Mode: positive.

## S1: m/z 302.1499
> 30 %: 132.0802 [C9H10N+], 159.0904 [C10H11N2+]
5–30 %: 114.0525, 116.0697 [C5H10NO2+], 117.0553, 120.0809 [C8H10N+], 130.0671, 133.0836, 142.0638 [C10H8N+], 144.0824, 160.0789, 160.0934, 170.0589 [C11H8NO+]
≤ 5 %: 115.0528 [C9H7+], 143.1167 [C7H15N2O+], 145.0837, 178.9805, 227.1149
ID: Likely trp-pro, NC(Cc1c[nH]c2ccccc12)C(=O)N1CCCC1C(=O)O or a close isomer (C16H19N3O3, [M+H]+). Elutes at 2.7 min.
Candidates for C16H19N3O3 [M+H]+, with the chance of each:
trp-pro, NC(Cc1c[nH]c2ccccc12)C(=O)N1CCCC1C(=O)O: 81%
something else: 19%

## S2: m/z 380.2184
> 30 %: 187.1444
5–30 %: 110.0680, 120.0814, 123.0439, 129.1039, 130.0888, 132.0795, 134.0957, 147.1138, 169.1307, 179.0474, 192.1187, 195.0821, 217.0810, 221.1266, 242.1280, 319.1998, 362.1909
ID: Ion formula probably C19H30N3O5+. A better scan would help confirm this. Elutes at 3.1 min.

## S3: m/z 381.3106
> 30 %: 163.0756 [C10H11O2+], 346.2723 [C22H36NO2+ (loss of H2O + NH3)], 363.2994 [C22H39N2O2+ (loss of H2O)]
5–30 %: 117.0690 [C9H9+], 135.0788, 151.0741 [C9H11O2+], 163.1101 [C11H15O+], 164.0718, 165.0905 [C10H13O2+], 175.1106 [C12H15O+], 177.1262 [C12H17O+], 187.1111 [C13H15O+], 229.1979, 247.2041 [C17H27O+], 257.1872, 275.2023, 292.2273, 364.2980
ID: Ion formula probably C22H41N2O3+. Elutes at 5.1 min.

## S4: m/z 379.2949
> 30 %: 147.0799 [C10H11O+], 163.0744 [C10H11O2+], 175.0736, 175.1099, 245.1891 [C17H25O+], 273.1844, 344.2572 [C22H34NO2+ (loss of H2O + NH3)], 361.2833 [C22H37N2O2+ (loss of H2O)]
5–30 %: 151.0754 [C9H11O2+], 157.0996 [C12H13+], 161.0957 [C11H13O+], 171.1149, 185.0954 [C13H13O+], 185.1317 [C14H17+], 203.1073, 227.1811, 255.1742, 345.2617
ID: C22H39N2O3+; most likely C22H38N2O3 as [M+H]+. No structure assigned. Elutes at 4.8 min.

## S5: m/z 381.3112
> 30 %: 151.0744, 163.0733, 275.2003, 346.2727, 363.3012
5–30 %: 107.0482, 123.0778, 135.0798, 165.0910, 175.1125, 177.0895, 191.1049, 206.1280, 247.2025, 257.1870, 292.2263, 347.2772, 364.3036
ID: Composition C22H41N2O3+; not identified further. A better scan would help confirm this. Elutes at 5.1 min.

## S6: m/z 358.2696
> 30 %: 86.0963 [C5H12N+], 159.0631, 199.1792 [C11H23N2O+], 202.1073 [C9H16NO4+], 216.1217 [C10H18NO4+]
5–30 %: 84.0830, 102.0925, 123.1186, 143.0928, 145.0486 [C6H9O4+], 176.0905 [C7H14NO4+], 203.1071, 204.0587, 217.1241, 227.1750 [C12H23N2O2+], 245.1502, 298.1231, 339.1319
ID: C18H36N3O4+; most likely C18H35N3O4 as [M+H]+. No structure assigned. A better scan would help confirm this. Elutes at 3.5 min.
Candidates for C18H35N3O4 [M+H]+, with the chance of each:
Leu-leu-leu, CC(C)CC(N)C(=O)NC(CC(C)C)C(=O)NC(CC(C)C)C(=O)O: 13%
Ile-Ile-Ile, CCC(C)C(N)C(=O)NC(C(=O)NC(C(=O)O)C(C)CC)C(C)CC: 3%
something else: 84%

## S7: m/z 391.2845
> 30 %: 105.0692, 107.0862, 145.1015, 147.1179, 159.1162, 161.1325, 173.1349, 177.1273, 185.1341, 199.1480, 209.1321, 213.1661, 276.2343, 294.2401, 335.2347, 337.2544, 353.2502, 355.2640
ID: Ion formula probably C24H39O4+. Elutes at 4.9 min.

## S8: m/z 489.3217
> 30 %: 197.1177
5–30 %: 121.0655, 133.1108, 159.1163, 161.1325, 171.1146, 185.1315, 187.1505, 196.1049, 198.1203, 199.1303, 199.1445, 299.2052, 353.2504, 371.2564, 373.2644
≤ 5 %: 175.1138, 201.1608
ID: Ion formula probably C29H45O6+. A better scan would help confirm this. Elutes at 4.6 min.

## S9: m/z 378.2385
> 30 %: 120.0802 [C8H10N+]
5–30 %: 86.0955 [C5H12N+], 121.0817, 137.0571, 167.0797, 172.1153, 217.1346, 219.1466, 258.0861, 263.1421 [C19H19O+], 279.1775
≤ 5 %: 166.0836, 247.1442, 250.1920, 252.1681, 310.1118, 332.1657, 357.1630
ID: Ion formula probably C20H32N3O4+. Elutes at 3.4 min.
Candidates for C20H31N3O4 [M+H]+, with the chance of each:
Phe-Val-Ile, CCC(C)C(NC(=O)C(NC(=O)C(N)Cc1ccccc1)C(C)C)C(=O)O: 15%
Phe-Val-Leu, CC(C)CC(NC(=O)C(NC(=O)C(N)Cc1ccccc1)C(C)C)C(=O)O: 3%
something else: 82%

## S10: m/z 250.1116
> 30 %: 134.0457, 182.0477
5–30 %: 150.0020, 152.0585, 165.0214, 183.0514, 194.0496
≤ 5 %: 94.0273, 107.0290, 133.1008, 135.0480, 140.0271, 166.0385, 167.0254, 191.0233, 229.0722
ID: Composition C11H16N5S+; not identified further. A better scan would help confirm this. Elutes at 4.5 min.

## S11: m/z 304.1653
> 30 %: 146.0587 [C9H8NO+], 188.0703 [C11H10NO2+]
5–30 %: 144.0786, 147.0633, 159.0924, 189.0706, 205.0992
≤ 5 %: 110.0694, 118.0677, 130.0665, 132.0838, 133.0812, 142.0650, 143.0680, 169.0734, 170.0600 [C11H8NO+], 175.1183, 190.0730
ID: Tentatively Val-trp, CC(C)C(N)C(=O)NC(Cc1c[nH]c2ccccc12)C(=O)O or a related isomer (C16H21N3O3, [M+H]+). Elutes at 2.4 min.
Candidates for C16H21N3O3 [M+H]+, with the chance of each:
Val-trp, CC(C)C(N)C(=O)NC(Cc1c[nH]c2ccccc12)C(=O)O: 61%
2-(2-aminopentanoylamino)-3-(1H-indol-3-yl)propanoic acid, CCCC(N)C(=O)NC(Cc1c[nH]c2ccccc12)C(=O)O: 7%
tryptophylvaline, CC(C)C(NC(=O)C(N)Cc1c[nH]c2ccccc12)C(=O)O: 4%
something else: 28%

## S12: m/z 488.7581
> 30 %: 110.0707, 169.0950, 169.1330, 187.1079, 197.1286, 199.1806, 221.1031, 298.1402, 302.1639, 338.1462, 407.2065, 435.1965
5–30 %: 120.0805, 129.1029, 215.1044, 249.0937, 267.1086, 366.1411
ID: By mass alone: 169.1330 C9H17N2O+, 120.0805 C8H10N+, 110.0707 C5H8N3+. Commonly read as 120.0805 (phenylalanine immonium), 110.0707 (histidine immonium), though other structures fit. Formula: undetermined. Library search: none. Elutes at 3.1 min.

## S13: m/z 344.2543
> 30 %: 86.0965 [C5H12N+], 185.1636 [C10H21N2O+]
5–30 %: 105.0356, 110.0700 [C5H8N3+], 120.0823, 129.1013 [C6H13N2O+], 142.1212 [C8H16NO+], 146.0571, 164.0783, 187.1413, 199.1779, 200.0683, 209.0916, 215.1354, 231.1677, 233.1468, 245.1869 [C15H23N3+•], 301.1189
ID: Tentatively Val-Ile-Leu, CCC(C)C(NC(=O)C(N)C(C)C)C(=O)NC(CC(C)C)C(=O)O or a related isomer (C17H33N3O4, [M+H]+). A better scan would help confirm this. Elutes at 3.0 min.
Candidates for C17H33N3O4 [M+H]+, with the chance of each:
Val-Ile-Ile, CCC(C)C(NC(=O)C(NC(=O)C(N)C(C)C)C(C)CC)C(=O)O: 9%
Val-Ile-Leu, CCC(C)C(NC(=O)C(N)C(C)C)C(=O)NC(CC(C)C)C(=O)O: 5%
something else: 86%

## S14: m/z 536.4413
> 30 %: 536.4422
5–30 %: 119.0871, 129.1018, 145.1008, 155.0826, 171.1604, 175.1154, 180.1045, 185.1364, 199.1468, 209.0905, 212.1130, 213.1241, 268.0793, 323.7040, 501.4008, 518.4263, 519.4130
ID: Ion formula probably C31H58N3O4+. Elutes at 4.0 min.

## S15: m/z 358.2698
> 30 %: 86.0963 [C5H12N+], 199.1800 [C11H23N2O+]
5–30 %: 87.1024, 130.0660, 132.1018 [C6H14NO2+], 141.1015 [C7H13N2O+], 144.0819, 147.0965, 197.1628, 200.1866, 201.1058, 207.0767, 217.1333, 227.1765, 232.1080, 245.1872 [C15H23N3+•], 270.1112, 272.1740
ID: Ion formula probably C18H36N3O4+. Elutes at 3.4 min.
Candidates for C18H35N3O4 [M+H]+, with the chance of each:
Leu-leu-leu, CC(C)CC(N)C(=O)NC(CC(C)C)C(=O)NC(CC(C)C)C(=O)O: 23%
Ile-Ile-Ile, CCC(C)C(N)C(=O)NC(C(=O)NC(C(=O)O)C(C)CC)C(C)CC: 7%
Leu-Ile-Ile, CCC(C)C(NC(=O)C(NC(=O)C(N)CC(C)C)C(C)CC)C(=O)O: 5%
Ile-Leu-Leu, CCC(C)C(N)C(=O)NC(CC(C)C)C(=O)NC(CC(C)C)C(=O)O: 4%
something else: 61%

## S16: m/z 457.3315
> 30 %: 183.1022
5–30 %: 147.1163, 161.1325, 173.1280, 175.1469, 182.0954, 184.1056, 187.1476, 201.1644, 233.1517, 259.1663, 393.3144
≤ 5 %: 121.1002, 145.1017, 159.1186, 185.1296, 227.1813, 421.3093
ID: Composition C29H45O4+; not identified further. A better scan would help confirm this. Elutes at 5.3 min.

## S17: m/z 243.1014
> 30 %: 105.0688 [C8H9+], 107.0489 [C7H7O+], 123.0431 [C7H7O2+], 133.0649 [C9H9O+]
5–30 %: 91.0532 [C7H7+], 95.0501, 103.0561, 108.0508, 115.0552, 121.0652 [C8H9O+], 124.0465, 131.0502, 134.0714 [C9H10O+•], 149.0589 [C9H9O2+ (loss of C6H6O)]
≤ 5 %: 79.0540, 80.0579, 96.0531, 105.1005
ID: [M+H]+ of C15H14O3; best candidate, uncertain: Equol, Oc1ccc(C2COc3cc(O)ccc3C2)cc1. Elutes at 4.4 min.
Candidates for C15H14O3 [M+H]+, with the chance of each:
Equol, Oc1ccc(C2COc3cc(O)ccc3C2)cc1: 61%
3-(3-hydroxyphenyl)-3,4-dihydro-2H-1-benzopyran-7-ol, Oc1cccc(C2COc3cc(O)ccc3C2)c1: 4%
something else: 35%

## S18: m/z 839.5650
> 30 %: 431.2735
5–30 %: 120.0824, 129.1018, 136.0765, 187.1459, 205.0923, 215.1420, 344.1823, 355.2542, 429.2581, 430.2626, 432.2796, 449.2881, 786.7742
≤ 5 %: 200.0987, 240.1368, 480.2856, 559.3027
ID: By mass alone: 129.1018 C6H13N2O+. Formula: undetermined. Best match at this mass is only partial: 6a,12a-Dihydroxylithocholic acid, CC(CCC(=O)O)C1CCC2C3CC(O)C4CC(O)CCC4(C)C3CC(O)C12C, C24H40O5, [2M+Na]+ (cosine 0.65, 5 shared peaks). Elutes at 4.9 min.

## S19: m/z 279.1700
> 30 %: 120.0803 [C8H10N+]
5–30 %: 103.0538 [C8H7+], 121.0830, 124.0869, 129.1040, 136.0747 [C8H10NO+]
≤ 5 %: 84.0797, 92.0496, 114.0502, 118.0677, 119.0517, 120.0515, 139.0842, 158.0655, 158.0937, 169.0643, 204.1383 [C13H18NO+ (loss of C2H5NO2)], 247.0531
ID: Tentatively 2-[[(2S)-2-amino-3-phenylpropanoyl]amino]hexanoic acid, CCCCC(NC(=O)C(N)Cc1ccccc1)C(=O)O or a related isomer (C15H22N2O3, [M+H]+). Elutes at 2.6 min.

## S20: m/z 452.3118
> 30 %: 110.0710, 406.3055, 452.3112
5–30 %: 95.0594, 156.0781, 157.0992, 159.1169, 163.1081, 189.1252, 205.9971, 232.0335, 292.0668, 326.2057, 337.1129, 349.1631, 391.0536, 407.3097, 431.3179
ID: Composition C24H42N3O5+; not identified further. A better scan would help confirm this. Elutes at 4.3 min.

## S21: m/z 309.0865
> 30 %: 263.0805 [C16H11N2O2+ (loss of CH2O2)]
5–30 %: 180.0790, 205.0758 [C14H9N2+], 206.0826 [C14H10N2+•], 207.0900 [C14H11N2+], 235.0852 [C15H11N2O+ (loss of C2H2O3)], 264.0857
≤ 5 %: 193.0736, 208.0709, 217.0744, 221.0691, 232.0643, 234.0768, 281.0936
ID: Likely Flazin, O=C(O)c1cc2c([nH]c3ccccc32)c(-c2ccc(CO)o2)n1 (C17H12N2O4, [M+H]+). Elutes at 4.1 min.
Candidates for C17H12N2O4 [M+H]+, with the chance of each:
Flazin, O=C(O)c1cc2c([nH]c3ccccc32)c(-c2ccc(CO)o2)n1: 81%
something else: 19%

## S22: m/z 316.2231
> 30 %: 86.0961 [C5H12N+], 149.0612, 157.1335 [C8H17N2O+]
5–30 %: 98.0969 [C6H12N+], 105.0327 [C7H5O+], 110.0718, 114.0869, 136.0768, 143.0457, 148.0588, 158.0913 [C6H12N3O2+], 158.1345, 169.1364, 173.0549 [C6H9N2O4+], 173.0883, 175.1172, 216.1402, 259.1066
ID: C15H30N3O4+; most likely C15H29N3O4 as [M+H]+. No structure assigned. A better scan would help confirm this. Elutes at 2.9 min.

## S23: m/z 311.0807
> 30 %: 108.0439 [C6H6NO+], 156.0754 [C6H10N3O2+ from *Nc1cc(OC)nc(OC)n1]
5–30 %: 92.0499 [C6H6N+ from *c1ccc(N)cc1], 110.0605 [C6H8NO+], 127.0502 [C5H7N2O2+], 141.0520, 154.0601 [C6H8N3O2+ from *Nc1cc(OC)nc(OC)n1], 155.0678, 156.0106 [C6H6NO2S+ from *S(=O)(=O)c1ccc(N)cc1], 157.0785, 173.0581, 218.0237, 230.0799, 245.1023 [C12H13N4O2+ (loss of H2O2S)], 311.0812 [C12H15N4O4S+ (precursor)]
≤ 5 %: 109.0460, 157.0143, 157.0473
ID: Likely Sulfadimethoxine, COc1cc(NS(=O)(=O)c2ccc(N)cc2)nc(OC)n1 (C12H14N4O4S, [M+H]+). Elutes at 3.9 min.
Candidates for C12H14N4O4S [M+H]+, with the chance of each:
Sulfadimethoxine, COc1cc(NS(=O)(=O)c2ccc(N)cc2)nc(OC)n1: 78%
sulphamoprine, COc1cc(OC)nc(NS(=O)(=O)c2ccc(N)cc2)n1: 9%
Sulfadoxine, COc1ncnc(NS(=O)(=O)c2ccc(N)cc2)c1OC: 5%
something else: 8%

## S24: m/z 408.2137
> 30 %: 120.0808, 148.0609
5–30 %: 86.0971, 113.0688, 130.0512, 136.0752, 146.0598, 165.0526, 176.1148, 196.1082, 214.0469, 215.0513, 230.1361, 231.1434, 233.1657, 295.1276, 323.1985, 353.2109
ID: By mass alone: 148.0609 C6H6N5+, 136.0752 C8H10NO+, 120.0808 C8H10N+. Commonly read as 120.0808 (phenylalanine immonium), though other structures fit. Formula: undetermined. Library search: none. Elutes at 2.4 min.

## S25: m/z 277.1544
> 30 %: 107.0485 [C7H7O+], 119.0478 [C8H7O+], 136.0748 [C8H10NO+], 204.1384 [C13H18NO+ (loss of C2H3NO2)]
5–30 %: 91.0557, 103.0519, 108.0502, 113.0385 [C9H5+], 114.0902 [C6H12NO+], 120.0783, 121.0647 [C8H9O+], 137.0788, 145.0659, 148.0760 [C9H10NO+], 162.0930, 171.1135, 204.0475, 232.1361
ID: C15H21N2O3+; most likely C15H20N2O3 as [M+H]+. No structure assigned. A better scan would help confirm this. Elutes at 2.6 min.
Candidates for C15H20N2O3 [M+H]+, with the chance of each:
Cyclo(Tyr-Leu), CC(C)CC1NC(=O)C(Cc2ccc(O)cc2)NC1=O: 17%
CCC(C)C1NC(=O)C(Cc2ccc(O)cc2)NC1=O: 4%
something else: 79%

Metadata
Organism: Mus musculus
Acquired on: impact
Method: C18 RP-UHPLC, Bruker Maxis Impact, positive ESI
Extract: methanol-water (1:1)
Health: healthy
Material: caecum tissue
Project: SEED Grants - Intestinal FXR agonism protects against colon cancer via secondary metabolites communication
